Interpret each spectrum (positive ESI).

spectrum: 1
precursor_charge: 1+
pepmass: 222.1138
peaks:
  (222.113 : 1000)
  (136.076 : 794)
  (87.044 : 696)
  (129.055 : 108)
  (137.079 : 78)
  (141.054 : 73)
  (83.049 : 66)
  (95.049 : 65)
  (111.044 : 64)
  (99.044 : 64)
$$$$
Ion C12H16NO3+, likely [M+H]+ of C12H15NO3; structure open. tR 0.4 min.
Peaks: m/z 83.049 C5H7O+ (C7H9NO2 lost) | m/z 87.044 C4H7O2+ (C8H9NO lost) | m/z 95.049 C6H7O+ (C6H9NO2 lost) | m/z 99.044 C5H7O2+ (C7H9NO lost) | m/z 111.044 C6H7O2+ (C6H9NO lost) | m/z 129.055 C6H9O3+ (C6H7N lost) | m/z 136.076 C8H10NO+ (C4H6O2 lost) | m/z 141.054 C7H9O3+ (C5H7N lost) | m/z 222.113 C12H16NO3+ (precursor)

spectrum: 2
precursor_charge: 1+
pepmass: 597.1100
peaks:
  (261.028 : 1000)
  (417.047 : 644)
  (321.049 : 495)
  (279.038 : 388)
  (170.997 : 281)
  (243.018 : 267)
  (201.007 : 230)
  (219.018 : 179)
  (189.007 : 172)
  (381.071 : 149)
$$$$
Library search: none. No confident formula. Mass differences fit C6H12O6 to 417.047. tR 0.3 min.

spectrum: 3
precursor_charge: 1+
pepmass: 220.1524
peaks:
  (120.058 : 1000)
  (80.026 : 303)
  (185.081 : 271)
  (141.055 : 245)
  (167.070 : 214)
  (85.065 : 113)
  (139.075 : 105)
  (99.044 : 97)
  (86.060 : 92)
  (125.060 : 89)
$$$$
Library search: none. No confident formula. tR 0.5 min.

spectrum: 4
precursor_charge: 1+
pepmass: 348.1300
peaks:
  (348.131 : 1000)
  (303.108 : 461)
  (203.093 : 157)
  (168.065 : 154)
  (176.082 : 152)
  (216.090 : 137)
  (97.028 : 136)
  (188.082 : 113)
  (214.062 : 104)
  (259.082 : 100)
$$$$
Ion C14H22NO9+, likely [M+H]+ of C14H21NO9; structure open. This scan alone may not settle the call. tR 0.5 min.
Peaks: m/z 97.028 C5H5O2+ | m/z 168.065 C8H10NO3+ (C6H12O6 lost) | m/z 176.082 C11H12O2+• | m/z 203.093 C12H13NO2+• | m/z 214.062 C13H10O3+• | m/z 259.082 C11H15O7+ (C3H7NO2 lost) | m/z 303.108 C13H19O8+ (CH3NO lost) | m/z 348.131 C14H22NO9+ (precursor)

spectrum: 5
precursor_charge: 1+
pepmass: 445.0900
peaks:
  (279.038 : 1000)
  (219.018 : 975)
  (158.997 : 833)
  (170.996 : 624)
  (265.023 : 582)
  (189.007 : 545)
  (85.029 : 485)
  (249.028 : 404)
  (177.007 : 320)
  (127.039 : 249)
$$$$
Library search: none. Formula candidates: C17H21N2O10S+ (95% of fragment height). Fragments with one fitting formula: 85.029 C4H5O2+. tR 0.3 min.

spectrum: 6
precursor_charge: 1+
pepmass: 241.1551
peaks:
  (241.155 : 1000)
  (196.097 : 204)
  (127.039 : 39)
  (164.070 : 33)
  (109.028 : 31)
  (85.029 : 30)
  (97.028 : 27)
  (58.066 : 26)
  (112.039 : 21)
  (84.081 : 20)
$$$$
Ion formula probably C12H21N2O3+. tR 0.3 min.
Peaks: m/z 58.066 C3H8N+ (C9H13NO3 lost) | m/z 84.081 C5H10N+ (C7H11NO3 lost) | m/z 85.029 C4H5O2+ (C8H16N2O lost) | m/z 97.028 C5H5O2+ (C7H16N2O lost) | m/z 109.028 C6H5O2+ (C6H16N2O lost) | m/z 112.039 C5H6NO2+ (C7H15NO lost) | m/z 127.039 C6H7O3+ (C6H14N2 lost) | m/z 164.070 C9H10NO2+ (C3H11NO lost) | m/z 196.097 C10H14NO3+ (C2H7N lost) | m/z 241.155 C12H21N2O3+ (precursor)

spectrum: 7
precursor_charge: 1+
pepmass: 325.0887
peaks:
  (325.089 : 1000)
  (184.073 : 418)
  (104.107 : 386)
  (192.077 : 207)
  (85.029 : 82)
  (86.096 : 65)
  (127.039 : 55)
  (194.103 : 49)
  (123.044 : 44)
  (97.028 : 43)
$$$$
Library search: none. No confident formula. Fragments with one fitting formula: 104.107 C5H14NO+, 86.096 C5H12N+, 85.029 C4H5O2+. tR 0.4 min.

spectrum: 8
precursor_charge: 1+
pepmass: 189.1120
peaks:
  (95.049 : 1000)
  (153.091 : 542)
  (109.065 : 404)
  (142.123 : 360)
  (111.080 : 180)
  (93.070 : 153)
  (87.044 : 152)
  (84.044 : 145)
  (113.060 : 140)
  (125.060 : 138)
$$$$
Ion C9H17O4+, likely [M+H]+ of C9H16O4; structure open. tR 0.4 min.
Peaks: m/z 87.044 C4H7O2+ (C5H10O2 lost) | m/z 93.070 C7H9+ (C2H8O4 lost) | m/z 95.049 C6H7O+ (C3H10O3 lost) | m/z 109.065 C7H9O+ (C2H8O3 lost) | m/z 111.080 C7H11O+ (C2H6O3 lost) | m/z 113.060 C6H9O2+ (C3H8O2 lost) | m/z 125.060 C7H9O2+ (C2H8O2 lost) | m/z 153.091 C9H13O2+ (2 H2O lost)

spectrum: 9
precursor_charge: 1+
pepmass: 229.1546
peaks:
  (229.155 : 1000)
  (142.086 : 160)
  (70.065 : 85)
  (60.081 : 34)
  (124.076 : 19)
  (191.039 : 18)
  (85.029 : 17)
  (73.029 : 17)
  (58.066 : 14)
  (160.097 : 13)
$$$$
Tentatively Tmap, CC(C(=O)N1CCCC1C(=O)[O-])[N+](C)(C)C (C11H21N2O3, [M]+). Likely class: Carboxylic acids and derivatives. tR 0.3 min.
Peaks: m/z 58.066 C3H8N+ (C8H13NO3 lost) | m/z 60.081 C3H10N+ (C8H11NO3 lost) | m/z 70.065 C4H8N+ (C7H13NO3 lost) | m/z 73.029 C3H5O2+ (C8H16N2O lost) | m/z 85.029 C4H5O2+ (C7H16N2O lost) | m/z 124.076 C7H10NO+ (C4H11NO2 lost) | m/z 142.086 C7H12NO2+ (C4H9NO lost) | m/z 160.097 C7H14NO3+ (C4H7N lost) | m/z 229.155 C11H21N2O3+ (precursor)
Ranked candidates for C11H20N2O3 [M]+: Tmap, CC(C(=O)N1CCCC1C(=O)[O-])[N+](C)(C)C, p=0.68 | none of these, p=0.32

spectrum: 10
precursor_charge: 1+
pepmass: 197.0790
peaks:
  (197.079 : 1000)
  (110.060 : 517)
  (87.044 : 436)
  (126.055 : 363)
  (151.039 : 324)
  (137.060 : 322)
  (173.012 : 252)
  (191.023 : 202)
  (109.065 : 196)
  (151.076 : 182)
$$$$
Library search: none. No confident formula. Fragments with one fitting formula: 87.044 C4H7O2+. tR 0.5 min.

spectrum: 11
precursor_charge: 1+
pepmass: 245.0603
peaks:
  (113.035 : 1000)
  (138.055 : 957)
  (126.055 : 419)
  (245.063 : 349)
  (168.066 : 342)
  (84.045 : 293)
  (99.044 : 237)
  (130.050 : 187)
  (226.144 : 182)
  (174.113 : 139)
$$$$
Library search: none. Formula candidates: C9H13N2O4S+ (81% of fragment height). Fragments with one fitting formula: 130.050 C5H8NO3+, 113.035 C4H5N2O2+, 84.045 C4H6NO+. tR 0.3 min.

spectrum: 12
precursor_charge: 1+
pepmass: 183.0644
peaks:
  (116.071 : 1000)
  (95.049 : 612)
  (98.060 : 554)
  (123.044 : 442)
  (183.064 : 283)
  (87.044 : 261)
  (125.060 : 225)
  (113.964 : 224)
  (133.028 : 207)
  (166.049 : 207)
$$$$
The ion is C9H11O4+. This scan alone may not settle the call. tR 0.4 min.

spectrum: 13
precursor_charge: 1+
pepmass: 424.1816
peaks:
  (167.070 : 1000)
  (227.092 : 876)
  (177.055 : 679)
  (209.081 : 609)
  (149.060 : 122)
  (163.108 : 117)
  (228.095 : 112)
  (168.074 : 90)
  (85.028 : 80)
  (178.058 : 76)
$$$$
[M+NH4]+ of C17H26O11; a weak lead is COc1cc(C(O)C(CO)OC2OC(CO)C(O)C(O)C2O)cc(OC)c1O or something close to it. tR 0.4 min.
Peaks: m/z 85.028 C4H5O2+ | m/z 149.060 C9H9O2+ | m/z 167.070 C9H11O3+ | m/z 177.055 C10H9O3+ | m/z 209.081 C11H13O4+ | m/z 227.092 C11H15O5+ (C6H15NO6 lost)
Ranked candidates for C17H26O11 [M+NH4]+: COc1cc(C(O)C(O)CO)cc(OC)c1OC1OC(CO)C(O)C(O)C1O, p=0.15 | COc1cc(C(O)C(CO)OC2OC(CO)C(O)C(O)C2O)cc(OC)c1O, p=0.13 | COc1cc(C(OC2OC(CO)C(O)C(O)C2O)C(O)CO)cc(OC)c1O, p=0.12 | COc1cc(C(O)C(O)COC2OC(CO)C(O)C(O)C2O)cc(OC)c1O, p=0.03 | none of these, p=0.57

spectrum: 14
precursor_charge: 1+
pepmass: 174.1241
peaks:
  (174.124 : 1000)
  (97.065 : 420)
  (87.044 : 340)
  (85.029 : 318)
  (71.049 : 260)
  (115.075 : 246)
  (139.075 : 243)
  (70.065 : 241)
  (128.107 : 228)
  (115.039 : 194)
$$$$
Ion C7H16N3O2+, likely [M+H]+ of C7H15N3O2; structure open. This scan alone may not settle the call. tR 0.4 min.
Peaks: m/z 70.065 C4H8N+ (C3H8N2O2 lost) | m/z 71.049 C4H7O+ (C3H9N3O lost) | m/z 85.029 C4H5O2+ (C3H11N3 lost) | m/z 87.044 C4H7O2+ (C3H9N3 lost) | m/z 97.065 C6H9O+ (CH7N3O lost) | m/z 115.075 C6H11O2+ (CH5N3 lost) | m/z 174.124 C7H16N3O2+ (precursor)
Ranked candidates for C7H15N3O2 [M+H]+: CN=C(NC)NCCCC(=O)O (in silico), p=0.18 | none of these, p=0.82

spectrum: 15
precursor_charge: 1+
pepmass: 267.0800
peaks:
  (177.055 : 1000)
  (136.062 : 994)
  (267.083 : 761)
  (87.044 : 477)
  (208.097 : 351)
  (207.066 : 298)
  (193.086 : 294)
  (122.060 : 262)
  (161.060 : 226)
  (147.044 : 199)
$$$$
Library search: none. No confident formula. Fragments with one fitting formula: 87.044 C4H7O2+. tR 0.4 min.

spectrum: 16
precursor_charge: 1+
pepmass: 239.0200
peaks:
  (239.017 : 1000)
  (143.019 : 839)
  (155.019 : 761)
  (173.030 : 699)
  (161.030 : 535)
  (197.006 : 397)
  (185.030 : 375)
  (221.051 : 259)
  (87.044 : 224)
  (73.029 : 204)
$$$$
Likely calcium adduct ion: CaC13H11S+. tR 0.3 min.

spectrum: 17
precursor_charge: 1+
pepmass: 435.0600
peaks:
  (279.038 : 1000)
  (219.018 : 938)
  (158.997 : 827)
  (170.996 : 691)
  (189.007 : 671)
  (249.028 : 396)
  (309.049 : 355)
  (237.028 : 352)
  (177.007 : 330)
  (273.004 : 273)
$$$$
Reads as metal adduct ion. tR 0.3 min.

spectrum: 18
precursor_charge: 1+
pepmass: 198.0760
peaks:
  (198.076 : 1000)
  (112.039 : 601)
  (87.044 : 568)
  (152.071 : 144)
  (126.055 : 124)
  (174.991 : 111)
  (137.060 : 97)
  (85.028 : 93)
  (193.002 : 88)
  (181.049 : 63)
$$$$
Likely calcium adduct ion: CaC3H16N3O4+. tR 0.4 min.

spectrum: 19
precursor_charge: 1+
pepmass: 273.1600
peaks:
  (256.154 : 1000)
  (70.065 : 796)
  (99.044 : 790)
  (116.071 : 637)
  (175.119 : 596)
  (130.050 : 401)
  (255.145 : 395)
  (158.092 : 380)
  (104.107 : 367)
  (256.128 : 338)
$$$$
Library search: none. No confident formula. Fragments with one fitting formula: 116.071 C5H10NO2+, 104.107 C5H14NO+, 70.065 C4H8N+. tR 0.4 min.

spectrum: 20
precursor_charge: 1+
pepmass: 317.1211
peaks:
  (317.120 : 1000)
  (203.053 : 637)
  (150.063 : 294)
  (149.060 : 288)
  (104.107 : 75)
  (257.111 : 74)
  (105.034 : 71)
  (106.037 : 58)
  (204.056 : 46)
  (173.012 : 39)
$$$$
Ion C12H22NaO8+, likely [M+Na]+ of C12H22O8; structure open. tR 0.4 min.
Peaks: m/z 105.034 C7H5O+ | m/z 149.060 C9H9O2+ (C3H13NaO6 lost) | m/z 203.053 C6H12NaO6+ (C6H10O2 lost) | m/z 317.120 C12H22NaO8+ (precursor)

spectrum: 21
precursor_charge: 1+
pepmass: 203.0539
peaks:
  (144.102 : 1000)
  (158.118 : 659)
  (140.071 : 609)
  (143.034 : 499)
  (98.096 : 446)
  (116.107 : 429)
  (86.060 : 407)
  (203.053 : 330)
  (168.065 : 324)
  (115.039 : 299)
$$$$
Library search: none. No confident formula. Mass differences fit C2H4O2 to 143.034. Fragments with one fitting formula: 115.039 C5H7O3+. tR 0.4 min.

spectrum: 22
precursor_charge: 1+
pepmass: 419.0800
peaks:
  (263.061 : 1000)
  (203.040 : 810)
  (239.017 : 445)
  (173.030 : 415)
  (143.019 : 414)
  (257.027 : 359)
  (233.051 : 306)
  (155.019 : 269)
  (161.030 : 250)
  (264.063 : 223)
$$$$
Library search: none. No confident formula. Mass differences fit C6H10O5 to 257.027, C6H12O6 to 239.017. tR 0.3 min.

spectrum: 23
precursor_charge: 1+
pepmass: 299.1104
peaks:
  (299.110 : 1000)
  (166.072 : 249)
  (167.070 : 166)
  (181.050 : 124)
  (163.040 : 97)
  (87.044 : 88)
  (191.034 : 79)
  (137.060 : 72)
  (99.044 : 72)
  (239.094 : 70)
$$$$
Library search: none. No confident formula. Mass differences fit C5H8O4 to 167.070. Fragments with one fitting formula: 87.044 C4H7O2+. tR 0.5 min.

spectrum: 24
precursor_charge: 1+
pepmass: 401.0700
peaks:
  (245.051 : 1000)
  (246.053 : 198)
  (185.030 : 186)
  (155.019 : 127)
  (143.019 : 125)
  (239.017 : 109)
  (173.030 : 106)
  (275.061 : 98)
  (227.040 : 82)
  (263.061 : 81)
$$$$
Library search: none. Formula candidates: C10H18N4O11P+ (100% of fragment height). Mass differences fit C6H10O5 to 239.017. tR 0.3 min.

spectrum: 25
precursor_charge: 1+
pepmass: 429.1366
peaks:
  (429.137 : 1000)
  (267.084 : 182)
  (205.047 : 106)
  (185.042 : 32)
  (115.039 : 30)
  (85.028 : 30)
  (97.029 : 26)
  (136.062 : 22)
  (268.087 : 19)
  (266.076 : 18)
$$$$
[M+Na]+ of C17H26O11; a weak lead is COc1cc(C(O)C(O)CO)cc(OC)c1OC1OC(CO)C(O)C(O)C1O or something close to it. tR 0.4 min.
Peaks: m/z 85.028 C4H5O2+ | m/z 97.029 C5H5O2+ | m/z 115.039 C5H7O3+ | m/z 185.042 C6H10NaO5+ | m/z 205.047 C9H10NaO4+ | m/z 267.084 C11H16NaO6+ (C6H10O5 lost) | m/z 429.137 C17H26NaO11+ (precursor)
Ranked candidates for C17H26O11 [M+Na]+: COc1cc(C(O)C(O)CO)cc(OC)c1OC1OC(CO)C(O)C(O)C1O, p=0.41 | none of these, p=0.59

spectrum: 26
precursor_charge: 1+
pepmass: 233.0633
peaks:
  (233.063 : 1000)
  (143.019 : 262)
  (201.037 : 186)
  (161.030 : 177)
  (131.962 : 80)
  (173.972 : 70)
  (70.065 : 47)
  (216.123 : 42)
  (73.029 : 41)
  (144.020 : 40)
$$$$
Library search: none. No confident formula. Mass differences fit CH4O to 201.037. Fragments with one fitting formula: 73.029 C3H5O2+, 70.065 C4H8N+. tR 0.3 min.

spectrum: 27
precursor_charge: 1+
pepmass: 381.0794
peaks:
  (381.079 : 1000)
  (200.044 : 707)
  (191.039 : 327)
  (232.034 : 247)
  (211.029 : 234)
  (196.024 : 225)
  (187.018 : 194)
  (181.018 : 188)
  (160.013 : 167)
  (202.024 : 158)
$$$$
Ion formula probably C15H18NaO10+. This scan alone may not settle the call. tR 0.3 min.
Peaks: m/z 160.013 C7H5NaO3+• | m/z 200.044 C10H9NaO3+• | m/z 202.024 C9H7NaO4+• | m/z 232.034 C10H9NaO5+• | m/z 381.079 C15H18NaO10+ (precursor)

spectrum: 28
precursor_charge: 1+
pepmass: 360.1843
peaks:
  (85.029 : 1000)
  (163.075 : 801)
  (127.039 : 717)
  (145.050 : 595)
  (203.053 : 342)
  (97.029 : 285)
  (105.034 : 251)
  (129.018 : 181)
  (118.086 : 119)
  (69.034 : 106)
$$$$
Ion formula probably C13H30NO10+. This scan alone may not settle the call. tR 0.4 min.
Peaks: m/z 69.034 C4H5O+ | m/z 85.029 C4H5O2+ | m/z 97.029 C5H5O2+ | m/z 105.034 C7H5O+ | m/z 127.039 C6H7O3+ | m/z 129.018 C5H5O4+ | m/z 145.050 C6H9O4+ | m/z 163.075 C10H11O2+ (C3H19NO8 lost)

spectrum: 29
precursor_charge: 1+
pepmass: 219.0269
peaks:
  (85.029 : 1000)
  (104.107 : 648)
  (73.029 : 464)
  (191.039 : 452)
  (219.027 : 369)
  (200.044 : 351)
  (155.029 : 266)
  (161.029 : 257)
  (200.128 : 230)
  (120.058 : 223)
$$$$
Ion formula probably C6H12KO6+. This scan alone may not settle the call. tR 0.3 min.

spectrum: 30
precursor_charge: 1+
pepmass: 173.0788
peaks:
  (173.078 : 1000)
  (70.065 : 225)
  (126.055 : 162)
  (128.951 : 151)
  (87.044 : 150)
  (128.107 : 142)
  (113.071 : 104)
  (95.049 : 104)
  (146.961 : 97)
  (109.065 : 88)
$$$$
Possibly a dimer of the ion at 87.044. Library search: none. No confident formula. Fragments with one fitting formula: 113.071 C5H9N2O+, 70.065 C4H8N+. tR 0.4 min.

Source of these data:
Source: Homo sapiens
Acquired on: Q Exactive
Time: day 5
Method: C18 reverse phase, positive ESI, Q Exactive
Material: oral cavity swab
Extract: ethanol-water (9:1)
